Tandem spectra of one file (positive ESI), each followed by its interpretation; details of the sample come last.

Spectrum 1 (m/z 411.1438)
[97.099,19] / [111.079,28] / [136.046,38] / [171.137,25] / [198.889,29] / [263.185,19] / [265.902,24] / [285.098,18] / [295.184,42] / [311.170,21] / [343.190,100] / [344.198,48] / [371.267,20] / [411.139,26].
No confident match or formula. Retention 11.4 min.

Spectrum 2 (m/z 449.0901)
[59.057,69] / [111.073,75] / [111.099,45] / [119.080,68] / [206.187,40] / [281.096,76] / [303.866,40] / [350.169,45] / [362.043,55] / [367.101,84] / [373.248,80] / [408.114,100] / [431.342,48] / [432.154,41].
No annotation. Retention 11.4 min.

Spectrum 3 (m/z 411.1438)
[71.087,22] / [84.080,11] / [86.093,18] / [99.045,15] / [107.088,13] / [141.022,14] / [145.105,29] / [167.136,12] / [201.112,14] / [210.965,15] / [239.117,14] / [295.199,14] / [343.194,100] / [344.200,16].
Small ions: 99.045 C5H7O2+, 84.080 C5H10N+. Retention 11.4 min.

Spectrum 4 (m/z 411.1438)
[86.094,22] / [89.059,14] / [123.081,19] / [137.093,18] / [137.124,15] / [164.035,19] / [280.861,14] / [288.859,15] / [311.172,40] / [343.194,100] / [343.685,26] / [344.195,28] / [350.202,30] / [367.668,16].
Small ions: 123.081 C8H11O+, 89.059 C4H9O2+. Retention 11.5 min.

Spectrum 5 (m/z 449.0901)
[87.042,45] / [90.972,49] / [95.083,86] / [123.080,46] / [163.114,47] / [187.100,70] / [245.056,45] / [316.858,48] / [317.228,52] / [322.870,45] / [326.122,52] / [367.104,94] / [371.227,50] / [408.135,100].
Unknown. Retention 11.6 min.

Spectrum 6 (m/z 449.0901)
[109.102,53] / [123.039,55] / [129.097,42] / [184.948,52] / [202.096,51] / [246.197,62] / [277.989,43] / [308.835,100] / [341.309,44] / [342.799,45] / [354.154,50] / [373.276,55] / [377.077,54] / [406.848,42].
Small ions: 109.102 C8H13+. Retention 11.6 min.

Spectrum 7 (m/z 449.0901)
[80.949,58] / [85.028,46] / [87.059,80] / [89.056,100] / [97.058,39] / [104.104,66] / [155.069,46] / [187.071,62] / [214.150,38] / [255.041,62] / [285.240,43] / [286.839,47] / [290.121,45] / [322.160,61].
Small ions: 85.028 C4H5O2+. Retention 11.7 min.

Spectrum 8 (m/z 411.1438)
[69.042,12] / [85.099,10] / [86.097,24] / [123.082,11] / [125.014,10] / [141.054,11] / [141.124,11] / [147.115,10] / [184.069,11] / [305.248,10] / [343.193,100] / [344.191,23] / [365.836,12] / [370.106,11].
Unknown. Retention 11.7 min.

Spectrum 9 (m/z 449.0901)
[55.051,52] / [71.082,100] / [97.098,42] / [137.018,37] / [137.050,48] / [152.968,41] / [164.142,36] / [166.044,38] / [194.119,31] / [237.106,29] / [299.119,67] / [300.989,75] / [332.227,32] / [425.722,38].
No confident match or formula. Retention 11.7 min.

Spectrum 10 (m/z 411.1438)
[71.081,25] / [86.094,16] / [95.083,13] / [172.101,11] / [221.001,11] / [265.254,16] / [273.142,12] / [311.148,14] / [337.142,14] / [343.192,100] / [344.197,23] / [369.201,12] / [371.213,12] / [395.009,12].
Neutral losses: C2H2O3 to 337.142. Retention 11.8 min.

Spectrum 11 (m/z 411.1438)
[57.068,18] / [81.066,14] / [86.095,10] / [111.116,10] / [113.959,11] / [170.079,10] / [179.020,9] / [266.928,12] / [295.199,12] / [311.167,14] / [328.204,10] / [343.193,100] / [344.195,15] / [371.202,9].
Small ions: 111.116 C8H15+, 86.095 C5H12N+. Retention 11.8 min.

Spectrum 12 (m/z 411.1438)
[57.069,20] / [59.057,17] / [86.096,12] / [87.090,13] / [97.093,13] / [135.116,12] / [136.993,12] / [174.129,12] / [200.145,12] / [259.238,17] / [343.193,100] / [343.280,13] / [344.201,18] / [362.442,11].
Small ions: 135.116 C10H15+, 86.096 C5H12N+, 57.069 C4H9+. Retention 11.9 min.

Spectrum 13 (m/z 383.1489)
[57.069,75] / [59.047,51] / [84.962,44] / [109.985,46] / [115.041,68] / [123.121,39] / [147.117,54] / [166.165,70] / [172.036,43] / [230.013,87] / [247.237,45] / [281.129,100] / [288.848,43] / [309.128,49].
Small ions: 147.117 C11H15+, 57.069 C4H9+. Retention 11.9 min.

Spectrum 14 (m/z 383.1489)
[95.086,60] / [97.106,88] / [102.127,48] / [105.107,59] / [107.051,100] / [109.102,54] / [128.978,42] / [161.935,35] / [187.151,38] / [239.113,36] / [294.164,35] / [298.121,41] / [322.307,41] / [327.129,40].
Ion formula probably C22H23O6+. Some main peaks are unassigned, so the spectrum may be mixed. Retention 12.0 min.

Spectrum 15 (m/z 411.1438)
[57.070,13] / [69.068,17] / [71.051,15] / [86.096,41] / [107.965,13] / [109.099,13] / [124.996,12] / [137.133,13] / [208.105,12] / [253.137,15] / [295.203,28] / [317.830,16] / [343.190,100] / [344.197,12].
Small ions: 137.133 C10H17+, 86.096 C5H12N+, 57.070 C4H9+. Possible markers: 86.096 (leucine or isoleucine immonium). Retention 12.0 min.

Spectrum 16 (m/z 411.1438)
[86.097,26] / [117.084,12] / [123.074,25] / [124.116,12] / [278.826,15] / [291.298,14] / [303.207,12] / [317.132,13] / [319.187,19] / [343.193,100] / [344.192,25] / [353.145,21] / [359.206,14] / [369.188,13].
Small ions: 86.097 C5H12N+. Possible markers: 86.097 (leucine or isoleucine immonium). Retention 12.1 min.

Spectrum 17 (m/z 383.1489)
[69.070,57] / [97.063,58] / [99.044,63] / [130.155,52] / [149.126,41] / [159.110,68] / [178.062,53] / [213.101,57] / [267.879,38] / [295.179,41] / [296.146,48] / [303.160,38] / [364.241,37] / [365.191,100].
Ion formula probably C22H23O6+. Retention 12.1 min.

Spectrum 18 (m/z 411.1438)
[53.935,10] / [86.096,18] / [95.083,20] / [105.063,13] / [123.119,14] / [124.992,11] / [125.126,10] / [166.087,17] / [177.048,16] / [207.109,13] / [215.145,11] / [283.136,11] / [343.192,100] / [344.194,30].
Small ions: 166.087 C9H12NO2+, 86.096 C5H12N+. Possible markers: 86.096 (leucine or isoleucine immonium). Retention 12.1 min.

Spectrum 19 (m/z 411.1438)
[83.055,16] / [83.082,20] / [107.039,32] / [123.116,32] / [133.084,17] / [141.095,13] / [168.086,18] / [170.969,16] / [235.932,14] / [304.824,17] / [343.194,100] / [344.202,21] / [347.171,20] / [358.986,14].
No annotation. Retention 12.2 min.

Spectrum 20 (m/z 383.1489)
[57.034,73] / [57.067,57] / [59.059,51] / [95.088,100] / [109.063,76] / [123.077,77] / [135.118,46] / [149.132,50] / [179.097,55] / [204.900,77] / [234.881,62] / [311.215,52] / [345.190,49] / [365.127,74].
Small ions: 149.132 C11H17+, 57.034 C3H5O+. Retention 12.3 min.

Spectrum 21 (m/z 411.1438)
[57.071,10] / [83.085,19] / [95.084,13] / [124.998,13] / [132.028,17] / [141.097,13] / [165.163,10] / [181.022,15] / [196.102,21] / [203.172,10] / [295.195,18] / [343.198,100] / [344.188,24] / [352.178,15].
Small ions: 165.163 C12H21+, 83.085 C6H11+, 57.071 C4H9+. Retention 12.3 min.

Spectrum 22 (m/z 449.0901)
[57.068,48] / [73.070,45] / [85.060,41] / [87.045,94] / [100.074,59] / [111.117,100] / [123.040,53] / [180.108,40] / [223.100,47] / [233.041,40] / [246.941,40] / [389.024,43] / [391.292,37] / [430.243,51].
Small ions: 111.117 C8H15+, 87.045 C4H7O2+. Retention 12.3 min.

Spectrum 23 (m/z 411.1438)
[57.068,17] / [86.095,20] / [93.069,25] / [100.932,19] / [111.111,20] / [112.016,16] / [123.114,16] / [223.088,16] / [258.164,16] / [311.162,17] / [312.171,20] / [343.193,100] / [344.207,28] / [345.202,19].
Small ions: 93.069 C7H9+, 86.095 C5H12N+. Retention 12.4 min.

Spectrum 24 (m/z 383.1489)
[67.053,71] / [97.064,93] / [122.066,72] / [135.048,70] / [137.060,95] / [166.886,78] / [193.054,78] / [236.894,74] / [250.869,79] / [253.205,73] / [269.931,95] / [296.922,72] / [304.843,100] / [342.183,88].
Ion formula probably C22H23O6+. Some main peaks are unassigned, so the spectrum may be mixed. Retention 12.4 min.

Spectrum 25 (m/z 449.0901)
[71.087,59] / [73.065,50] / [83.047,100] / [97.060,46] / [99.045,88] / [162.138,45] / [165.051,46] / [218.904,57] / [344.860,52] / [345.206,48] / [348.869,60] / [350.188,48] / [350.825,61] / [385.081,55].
Small ions: 99.045 C5H7O2+, 73.065 C4H9O+. Retention 12.4 min.

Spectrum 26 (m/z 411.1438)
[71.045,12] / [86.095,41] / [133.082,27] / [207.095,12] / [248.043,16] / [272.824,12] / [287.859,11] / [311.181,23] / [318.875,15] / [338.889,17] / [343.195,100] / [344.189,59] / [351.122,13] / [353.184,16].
Neutral losses: C2H4O2 to 351.122. Small ions: 86.095 C5H12N+. Possible markers: 86.095 (leucine or isoleucine immonium). Retention 12.4 min.

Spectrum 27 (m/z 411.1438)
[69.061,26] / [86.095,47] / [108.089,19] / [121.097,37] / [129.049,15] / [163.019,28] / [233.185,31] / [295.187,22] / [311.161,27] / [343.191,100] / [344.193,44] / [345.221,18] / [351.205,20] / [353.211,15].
Small ions: 121.097 C4H13N2O2+. Retention 12.5 min.

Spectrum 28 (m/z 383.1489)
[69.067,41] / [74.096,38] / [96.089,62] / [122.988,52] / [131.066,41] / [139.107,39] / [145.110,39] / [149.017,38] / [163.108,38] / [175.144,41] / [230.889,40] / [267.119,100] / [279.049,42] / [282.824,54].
Small ions: 74.096 C4H12N+. Retention 12.5 min.

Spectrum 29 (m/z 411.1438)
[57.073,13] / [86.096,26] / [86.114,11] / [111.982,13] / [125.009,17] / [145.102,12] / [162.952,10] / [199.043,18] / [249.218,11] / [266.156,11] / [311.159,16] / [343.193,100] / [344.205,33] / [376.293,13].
Small ions: 145.102 C11H13+, 86.096 C5H12N+. Possible markers: 86.096 (leucine or isoleucine immonium). Retention 12.5 min.

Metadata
Source: Homo sapiens
Acquired on: 6520 Quadrupole Time-of-Flight LC/MS
Study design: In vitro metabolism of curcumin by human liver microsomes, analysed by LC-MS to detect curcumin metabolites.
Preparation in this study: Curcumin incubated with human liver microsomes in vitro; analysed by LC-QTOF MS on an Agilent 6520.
Setting: in vitro incubation
Treatment: curcumin
Material: human liver microsomes
Dataset: curcumin metabolite by human liver microsomes in vitro
